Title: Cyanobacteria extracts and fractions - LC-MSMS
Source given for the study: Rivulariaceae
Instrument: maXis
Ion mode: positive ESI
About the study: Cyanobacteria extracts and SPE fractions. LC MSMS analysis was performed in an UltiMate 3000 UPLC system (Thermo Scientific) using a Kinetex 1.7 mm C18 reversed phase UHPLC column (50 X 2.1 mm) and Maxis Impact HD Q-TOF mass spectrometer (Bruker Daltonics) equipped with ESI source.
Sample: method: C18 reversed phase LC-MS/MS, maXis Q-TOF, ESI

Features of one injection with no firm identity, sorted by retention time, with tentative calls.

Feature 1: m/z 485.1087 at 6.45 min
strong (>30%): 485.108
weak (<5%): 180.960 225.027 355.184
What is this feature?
Ion formula probably C22H22NaO11+. This scan alone may not settle the call.

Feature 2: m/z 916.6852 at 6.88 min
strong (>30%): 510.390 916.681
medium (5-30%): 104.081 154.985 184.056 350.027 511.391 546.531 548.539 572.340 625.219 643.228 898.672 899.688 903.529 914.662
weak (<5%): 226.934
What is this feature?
Mass differences fit H2O to 898.672. No formula scored well. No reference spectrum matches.

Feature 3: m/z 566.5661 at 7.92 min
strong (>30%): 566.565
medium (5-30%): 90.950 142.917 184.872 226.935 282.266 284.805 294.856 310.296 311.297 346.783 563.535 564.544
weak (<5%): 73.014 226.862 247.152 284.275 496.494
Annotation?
Reads as inorganic or metal-containing ion. This scan alone may not settle the call. (p = 0.75)

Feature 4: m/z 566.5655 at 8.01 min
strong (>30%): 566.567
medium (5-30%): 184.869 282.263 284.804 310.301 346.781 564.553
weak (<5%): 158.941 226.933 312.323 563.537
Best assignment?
Reads as inorganic or metal-containing ion. (p = 0.80)

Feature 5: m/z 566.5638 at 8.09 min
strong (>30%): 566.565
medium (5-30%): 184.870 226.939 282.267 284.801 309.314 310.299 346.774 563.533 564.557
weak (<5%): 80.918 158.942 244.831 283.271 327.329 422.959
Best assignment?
Reads as inorganic or metal-containing ion. (p = 0.80)

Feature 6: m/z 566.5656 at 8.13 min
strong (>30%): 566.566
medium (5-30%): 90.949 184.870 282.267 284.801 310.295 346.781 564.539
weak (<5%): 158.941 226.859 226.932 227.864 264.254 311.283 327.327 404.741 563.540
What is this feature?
Reads as inorganic or metal-containing ion. This scan alone may not settle the call. (p = 0.77)

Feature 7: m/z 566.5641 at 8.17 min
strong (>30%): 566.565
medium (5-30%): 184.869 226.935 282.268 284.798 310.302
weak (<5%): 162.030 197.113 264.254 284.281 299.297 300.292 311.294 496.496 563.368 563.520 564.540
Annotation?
Reads as inorganic or metal-containing ion. This scan alone may not settle the call. (p = 0.78)

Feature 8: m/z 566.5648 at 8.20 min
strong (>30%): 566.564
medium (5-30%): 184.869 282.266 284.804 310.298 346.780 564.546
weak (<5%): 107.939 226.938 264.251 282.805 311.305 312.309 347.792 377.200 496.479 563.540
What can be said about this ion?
Reads as inorganic or metal-containing ion. This scan alone may not settle the call. (p = 0.77)
